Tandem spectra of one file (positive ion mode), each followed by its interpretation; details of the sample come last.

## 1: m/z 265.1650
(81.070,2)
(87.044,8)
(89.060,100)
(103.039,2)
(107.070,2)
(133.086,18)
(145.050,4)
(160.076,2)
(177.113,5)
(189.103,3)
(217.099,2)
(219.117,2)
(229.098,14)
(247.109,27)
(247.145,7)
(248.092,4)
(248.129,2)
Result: Ion C12H25O6+, likely [M+H]+ of C12H24O6; structure open. Elutes at 2.9 min.
Fragment ions: 87.044 = C4H7O2+ | 89.060 = C4H9O2+ | 145.050 = C6H9O4+
Ranked candidates: 18-Crown-6, C1COCCOCCOCCOCCOCCO1 as [M+H]+, p=6% | Hexaethylene glycol, OCCOCCOCCOCCOCCOCCO as [M+H-H2O]+, p=4% | other, p=90%

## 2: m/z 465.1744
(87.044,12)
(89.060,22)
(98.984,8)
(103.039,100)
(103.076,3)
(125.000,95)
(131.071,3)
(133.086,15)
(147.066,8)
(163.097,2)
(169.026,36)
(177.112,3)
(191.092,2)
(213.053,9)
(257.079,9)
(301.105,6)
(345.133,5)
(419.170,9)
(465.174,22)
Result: Tentative composition C21H30NaO10+. Elutes at 2.9 min.
Fragment ions: 87.044 = C4H7O2+ | 89.060 = C4H9O2+ | 103.039 = C4H7O3+ | 147.066 = C6H11O4+ | 169.026 = C9H6NaO2+ | 213.053 = C11H10NaO3+ | 257.079 = C13H14NaO4+ | 301.105 = C15H18NaO5+ | 345.133 = C17H22NaO6+ | 419.170 = C20H28NaO8+ loss of CH2O2 | 465.174 = C21H30NaO10+ (precursor)

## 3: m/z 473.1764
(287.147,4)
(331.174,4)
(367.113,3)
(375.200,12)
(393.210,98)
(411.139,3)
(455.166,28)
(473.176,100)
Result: Ion C16H35NaO12P+, likely [M+Na]+ of C16H35O12P; structure open. Elutes at 2.8 min.
Fragment ions: 375.200 = C16H32NaO8+ loss of H3PO4 | 393.210 = C16H34NaO9+ loss of HPO3 | 455.166 = C16H33NaO11P+ loss of H2O | 473.176 = C16H35NaO12P+ (precursor)
Ranked candidates for C16H35O12P [M+Na]+: O=P(O)(O)OCCOCCOCCOCCOCCOCCOCCOCCO (in silico), p=19% | other, p=81%

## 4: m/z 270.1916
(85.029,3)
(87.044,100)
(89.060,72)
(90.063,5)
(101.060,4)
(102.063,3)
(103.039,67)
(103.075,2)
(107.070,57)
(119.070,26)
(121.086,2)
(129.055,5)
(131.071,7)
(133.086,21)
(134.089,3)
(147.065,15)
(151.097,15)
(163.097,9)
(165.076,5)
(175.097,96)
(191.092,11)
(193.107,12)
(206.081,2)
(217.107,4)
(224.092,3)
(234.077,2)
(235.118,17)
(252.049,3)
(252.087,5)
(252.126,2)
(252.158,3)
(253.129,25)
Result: Ion C11H28NO6+, likely [M+NH4]+ of C11H24O6; structure open. Elutes at 2.1 min.
Fragment ions: 87.044 = C4H7O2+ | 89.060 = C4H9O2+ | 103.039 = C4H7O3+ | 107.070 = C4H11O3+ | 119.070 = C5H11O3+ | 129.055 = C6H9O3+ | 131.071 = C6H11O3+ | 147.065 = C6H11O4+ | 151.097 = C6H15O4+ | 175.097 = C8H15O4+ loss of C3H13NO2 | 193.107 = C8H17O5+ loss of C3H11NO

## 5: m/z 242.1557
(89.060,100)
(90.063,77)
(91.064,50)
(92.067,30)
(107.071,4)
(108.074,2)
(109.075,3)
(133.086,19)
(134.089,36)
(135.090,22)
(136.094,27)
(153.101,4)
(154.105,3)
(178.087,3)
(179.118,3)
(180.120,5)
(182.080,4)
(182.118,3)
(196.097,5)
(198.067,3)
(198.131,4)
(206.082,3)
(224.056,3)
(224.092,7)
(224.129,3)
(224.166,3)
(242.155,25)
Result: Unassigned. Elutes at 2.4 min.

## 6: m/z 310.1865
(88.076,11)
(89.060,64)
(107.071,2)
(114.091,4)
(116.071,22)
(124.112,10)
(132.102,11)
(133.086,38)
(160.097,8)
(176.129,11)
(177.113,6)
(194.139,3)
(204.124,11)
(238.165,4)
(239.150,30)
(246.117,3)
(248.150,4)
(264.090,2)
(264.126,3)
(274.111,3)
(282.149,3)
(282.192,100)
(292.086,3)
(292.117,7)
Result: Tentative composition C13H28NO7+. Elutes at 3.0 min.
Fragment ions: 88.076 = C4H10NO+ | 89.060 = C4H9O2+ | 114.091 = C6H12NO+ | 116.071 = C5H10NO2+ | 124.112 = C8H14N+ | 132.102 = C6H14NO2+ | 160.097 = C7H14NO3+ | 176.129 = C8H18NO3+ | 204.124 = C9H18NO4+ | 238.165 = C10H24NO5+ loss of C3H4O2 | 239.150 = C10H23O6+ loss of C3H5NO | 282.192 = C12H28NO6+ loss of CO
Ranked candidates for C13H27NO7 [M+H]+: O=CNCCOCCOCCOCCOCCOCCO (in silico), p=11% | other, p=89%

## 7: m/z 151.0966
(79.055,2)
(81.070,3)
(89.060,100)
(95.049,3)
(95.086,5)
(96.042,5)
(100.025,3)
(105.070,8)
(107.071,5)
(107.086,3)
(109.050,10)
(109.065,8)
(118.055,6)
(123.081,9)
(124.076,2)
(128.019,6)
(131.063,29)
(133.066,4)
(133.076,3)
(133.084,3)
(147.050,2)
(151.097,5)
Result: [M+H]+ of C6H14O4, probably Triethylene glycol, OCCOCCOCCO. Likely class: Organooxygen compounds. Elutes at 2.4 min.
Fragment ions: 89.060 = C4H9O2+ loss of C2H6O2 | 107.071 = C4H11O3+ loss of C2H4O | 109.050 = C3H9O4+ loss of C3H6 | 151.097 = C6H15O4+ (precursor)
Ranked candidates for C6H14O4 [M+H]+: Triethylene glycol, OCCOCCOCCO, p=77% | other, p=23%

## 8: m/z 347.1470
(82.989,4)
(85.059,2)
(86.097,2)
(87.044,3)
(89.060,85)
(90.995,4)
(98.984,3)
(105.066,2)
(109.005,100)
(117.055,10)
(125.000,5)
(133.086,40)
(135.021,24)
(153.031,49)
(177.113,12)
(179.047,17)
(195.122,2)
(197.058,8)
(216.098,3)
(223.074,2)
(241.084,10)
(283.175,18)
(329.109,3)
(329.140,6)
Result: Tentative composition C14H28KO7+. Another ion of the same compound would help confirm this. Elutes at 2.2 min.
Fragment ions: 89.060 = C4H9O2+ | 90.995 = C4H4K+ | 109.005 = C4H6KO+ | 117.055 = C5H9O3+ | 125.000 = C4H6KO2+ | 135.021 = C6H8KO+ | 153.031 = C6H10KO2+ | 179.047 = C8H12KO2+ | 197.058 = C8H14KO3+ | 241.084 = C10H18KO4+ | 283.175 = C12H27O7+ loss of C2HK

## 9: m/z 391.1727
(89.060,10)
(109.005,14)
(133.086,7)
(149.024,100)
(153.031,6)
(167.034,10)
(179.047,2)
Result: Low-mass fragments fit 89.060 C4H9O2+. Formula candidates: C19H28NaO7+, score 0.33. Elutes at 2.6 min.

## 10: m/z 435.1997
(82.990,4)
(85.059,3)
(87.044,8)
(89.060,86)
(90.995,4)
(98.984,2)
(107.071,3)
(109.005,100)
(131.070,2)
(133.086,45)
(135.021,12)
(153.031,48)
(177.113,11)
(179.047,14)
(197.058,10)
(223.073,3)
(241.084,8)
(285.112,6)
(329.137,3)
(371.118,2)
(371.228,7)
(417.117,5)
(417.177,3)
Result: Tentative composition C18H36KO9+. Another ion of the same compound would help confirm this. Elutes at 2.9 min.
Fragment ions: 82.990 = C2H4KO+ | 87.044 = C4H7O2+ | 89.060 = C4H9O2+ | 90.995 = C4H4K+ | 109.005 = C4H6KO+ | 135.021 = C6H8KO+ | 153.031 = C6H10KO2+ | 179.047 = C8H12KO2+ | 197.058 = C8H14KO3+ | 241.084 = C10H18KO4+ | 371.228 = C16H35O9+ loss of C2HK

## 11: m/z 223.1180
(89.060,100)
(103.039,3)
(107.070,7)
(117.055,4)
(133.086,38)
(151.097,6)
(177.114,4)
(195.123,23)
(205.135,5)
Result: Tentatively 2-[2-[2-(2-hydroxyethoxy)ethoxy]ethoxy]ethyl formate, O=COCCOCCOCCOCCO (C9H18O6, [M+H]+). Elutes at 2.7 min.
Fragment ions: 89.060 = C4H9O2+ | 107.070 = C4H11O3+ | 151.097 = C6H15O4+ loss of C3H4O2 | 195.123 = C8H19O5+ loss of CO
Ranked candidates for C9H18O6 [M+H]+: 2-[2-[2-(2-hydroxyethoxy)ethoxy]ethoxy]ethyl formate, O=COCCOCCOCCOCCO, p=52% | other, p=48%

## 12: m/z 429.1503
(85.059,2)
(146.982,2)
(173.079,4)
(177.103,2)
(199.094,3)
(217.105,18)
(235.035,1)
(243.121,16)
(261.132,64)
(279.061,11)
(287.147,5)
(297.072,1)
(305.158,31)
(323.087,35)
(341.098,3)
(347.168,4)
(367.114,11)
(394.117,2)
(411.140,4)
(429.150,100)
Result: Tentative composition C14H31NaO11P+. Elutes at 2.1 min.
Fragment ions: 173.079 = C6H14NaO4+ | 199.094 = C8H16NaO4+ | 217.105 = C8H18NaO5+ | 243.121 = C10H20NaO5+ | 261.132 = C10H22NaO6+ | 279.061 = C8H17NaO7P+ | 287.147 = C12H24NaO6+ | 305.158 = C12H26NaO7+ | 323.087 = C10H21NaO8P+ | 341.098 = C10H23NaO9P+ loss of C4H8O2 | 347.168 = C14H28NaO8+ loss of H3O3P | 367.114 = C12H25NaO9P+ loss of C2H6O2 | 411.140 = C14H29NaO10P+ loss of H2O | 429.150 = C14H31NaO11P+ (precursor)
Ranked candidates for C14H31O11P [M+Na]+: O=P(O)(O)OCCOCCOCCOCCOCCOCCOCCO (in silico), p=11% | O=P(O)(OCCO)OCCOCCOCCOCCOCCOCCO (in silico), p=5% | other, p=84%

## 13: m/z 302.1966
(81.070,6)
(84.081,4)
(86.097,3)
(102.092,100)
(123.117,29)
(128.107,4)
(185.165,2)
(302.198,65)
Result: Tentatively CC1(C)CC(OC(=O)CCC(=O)O)CC(C)(C)N1CCO (C15H27NO5, [M+H]+). Elutes at 2.3 min.
Fragment ions: 81.070 = C6H9+ | 102.092 = C5H12NO+ | 123.117 = C9H15+ | 302.198 = C15H28NO5+ (precursor)
Ranked candidates for C15H27NO5 [M+H]+: CC1(C)CC(OC(=O)CCC(=O)O)CC(C)(C)N1CCO, p=55% | CC1(C)CC(O)CC(C)(C)N1CCOC(=O)CCC(=O)O, p=7% | CCON1C(C)(C)CC(OC(=O)CCC(=O)O)CC1(C)C, p=3% | other, p=35%

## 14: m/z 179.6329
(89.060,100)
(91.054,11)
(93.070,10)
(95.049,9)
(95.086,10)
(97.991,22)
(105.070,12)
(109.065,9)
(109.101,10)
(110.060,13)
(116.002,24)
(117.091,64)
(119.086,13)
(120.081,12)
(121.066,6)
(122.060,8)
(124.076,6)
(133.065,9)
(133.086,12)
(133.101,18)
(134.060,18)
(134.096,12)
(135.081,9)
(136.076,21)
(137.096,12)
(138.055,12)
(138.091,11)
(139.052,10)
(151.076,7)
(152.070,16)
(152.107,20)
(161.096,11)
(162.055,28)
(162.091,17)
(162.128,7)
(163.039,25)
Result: Not annotated. Elutes at 3.0 min.

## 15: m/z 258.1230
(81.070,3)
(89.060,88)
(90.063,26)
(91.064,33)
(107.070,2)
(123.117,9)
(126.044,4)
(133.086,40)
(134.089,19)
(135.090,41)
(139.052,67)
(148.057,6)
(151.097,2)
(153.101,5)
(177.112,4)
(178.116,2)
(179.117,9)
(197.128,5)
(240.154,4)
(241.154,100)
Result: Low-mass fragments fit 123.117 C9H15+, 89.060 C4H9O2+. Elutes at 2.5 min.

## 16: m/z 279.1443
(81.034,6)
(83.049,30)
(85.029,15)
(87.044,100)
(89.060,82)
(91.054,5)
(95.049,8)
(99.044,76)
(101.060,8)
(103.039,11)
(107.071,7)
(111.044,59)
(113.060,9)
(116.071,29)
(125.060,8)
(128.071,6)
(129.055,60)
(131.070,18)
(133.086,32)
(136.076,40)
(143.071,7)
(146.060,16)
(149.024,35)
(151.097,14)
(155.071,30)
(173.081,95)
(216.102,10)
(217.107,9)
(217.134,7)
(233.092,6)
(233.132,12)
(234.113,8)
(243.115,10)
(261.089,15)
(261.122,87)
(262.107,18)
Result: Low-mass fragments fit 173.081 C8H13O4+, 151.097 C6H15O4+, 143.071 C7H11O3+, 136.076 C8H10NO+, 131.070 C6H11O3+, 129.055 C6H9O3+, 128.071 C6H10NO2+, 116.071 C5H10NO2+, 113.060 C6H9O2+, 107.071 C4H11O3+, 103.039 C4H7O3+, 101.060 C5H9O2+, 99.044 C5H7O2+, 89.060 C4H9O2+, 87.044 C4H7O2+, 85.029 C4H5O2+, 83.049 C5H7O+. Elutes at 2.2 min.

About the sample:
Source given for the study: environmental samples
MS platform: Q Exactive
Preparation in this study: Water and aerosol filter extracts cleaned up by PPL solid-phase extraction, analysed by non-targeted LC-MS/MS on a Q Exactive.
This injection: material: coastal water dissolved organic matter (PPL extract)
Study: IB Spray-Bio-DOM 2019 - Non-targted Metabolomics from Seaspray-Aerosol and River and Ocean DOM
